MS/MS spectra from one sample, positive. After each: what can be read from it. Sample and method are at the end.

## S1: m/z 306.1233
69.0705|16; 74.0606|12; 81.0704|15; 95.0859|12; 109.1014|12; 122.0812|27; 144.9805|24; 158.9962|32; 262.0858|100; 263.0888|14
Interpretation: Low-mass fragments fit 122.0812 C4H12NO3+, 109.1014 C8H13+, 95.0859 C7H11+. Eluted at 2338 s.

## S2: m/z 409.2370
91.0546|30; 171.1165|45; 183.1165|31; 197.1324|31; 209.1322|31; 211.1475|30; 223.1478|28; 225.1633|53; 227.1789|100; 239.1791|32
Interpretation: Low-mass fragments fit 171.1165 C13H15+, 91.0546 C7H7+. Eluted at 2326 s.

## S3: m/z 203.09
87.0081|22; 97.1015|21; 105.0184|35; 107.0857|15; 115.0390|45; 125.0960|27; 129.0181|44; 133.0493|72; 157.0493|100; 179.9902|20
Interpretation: Low-mass fragments fit 157.0493 C7H9O4+, 133.0493 C5H9O4+, 129.0181 C5H5O4+, 125.0960 C8H13O+, 115.0390 C5H7O3+, 105.0184 C3H5O4+, 97.1015 C7H13+. Eluted at 2290 s.

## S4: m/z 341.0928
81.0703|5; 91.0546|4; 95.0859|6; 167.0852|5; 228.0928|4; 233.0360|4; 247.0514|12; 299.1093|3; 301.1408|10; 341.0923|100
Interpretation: Low-mass fragments fit 95.0859 C7H11+, 91.0546 C7H7+. Eluted at 2337 s.

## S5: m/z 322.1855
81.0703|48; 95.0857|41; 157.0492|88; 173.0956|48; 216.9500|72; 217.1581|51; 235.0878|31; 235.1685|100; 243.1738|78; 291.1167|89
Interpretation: Low-mass fragments fit 95.0857 C7H11+. Eluted at 2321 s.

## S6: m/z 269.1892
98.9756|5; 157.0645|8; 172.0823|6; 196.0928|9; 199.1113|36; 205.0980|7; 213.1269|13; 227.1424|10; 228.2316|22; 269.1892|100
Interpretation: Unassigned. Eluted at 2295 s.

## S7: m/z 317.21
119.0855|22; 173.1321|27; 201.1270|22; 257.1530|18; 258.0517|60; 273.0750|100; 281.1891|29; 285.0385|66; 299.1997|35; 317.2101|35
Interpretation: Low-mass fragments fit 173.1321 C13H17+, 119.0855 C9H11+. Eluted at 2330 s.

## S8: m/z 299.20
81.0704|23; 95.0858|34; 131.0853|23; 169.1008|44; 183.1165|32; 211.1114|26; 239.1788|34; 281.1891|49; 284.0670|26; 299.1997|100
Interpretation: Low-mass fragments fit 169.1008 C13H13+, 131.0853 C10H11+, 95.0858 C7H11+. Eluted at 2331 s.

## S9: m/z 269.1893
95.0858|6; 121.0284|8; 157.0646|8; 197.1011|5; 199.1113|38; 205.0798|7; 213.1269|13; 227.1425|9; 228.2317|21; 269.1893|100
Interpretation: Low-mass fragments fit 95.0858 C7H11+. Eluted at 2336 s.

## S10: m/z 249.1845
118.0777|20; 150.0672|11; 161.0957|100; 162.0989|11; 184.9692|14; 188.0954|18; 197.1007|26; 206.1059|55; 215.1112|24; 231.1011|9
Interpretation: Not annotated. Eluted at 2288 s.

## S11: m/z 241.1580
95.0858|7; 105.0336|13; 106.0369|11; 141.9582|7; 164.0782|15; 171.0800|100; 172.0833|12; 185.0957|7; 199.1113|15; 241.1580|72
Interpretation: Low-mass fragments fit 95.0858 C7H11+. Eluted at 2334 s.

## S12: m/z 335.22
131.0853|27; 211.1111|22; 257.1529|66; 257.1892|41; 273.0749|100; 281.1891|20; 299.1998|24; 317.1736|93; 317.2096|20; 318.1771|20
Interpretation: Low-mass fragments fit 131.0853 C10H11+. Eluted at 2333 s.

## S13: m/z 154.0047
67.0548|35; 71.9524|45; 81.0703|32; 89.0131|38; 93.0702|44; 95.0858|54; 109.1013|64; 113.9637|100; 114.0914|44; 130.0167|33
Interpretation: Not annotated. Eluted at 2331 s.

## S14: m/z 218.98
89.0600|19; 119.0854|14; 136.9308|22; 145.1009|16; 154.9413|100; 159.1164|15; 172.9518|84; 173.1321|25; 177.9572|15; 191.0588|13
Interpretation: No confident match or formula. Eluted at 2329 s.

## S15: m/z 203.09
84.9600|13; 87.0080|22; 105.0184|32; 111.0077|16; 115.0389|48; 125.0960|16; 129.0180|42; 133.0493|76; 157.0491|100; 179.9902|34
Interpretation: Low-mass fragments fit 157.0491 C7H9O4+, 133.0493 C5H9O4+, 129.0180 C5H5O4+, 125.0960 C8H13O+, 115.0389 C5H7O3+, 105.0184 C3H5O4+, 87.0080 C3H3O3+. Eluted at 2331 s.

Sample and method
Species: Aspergillus wentii
Mass spectrometer: Q Exactive
Title: FAC-MS A terreus
MassIVE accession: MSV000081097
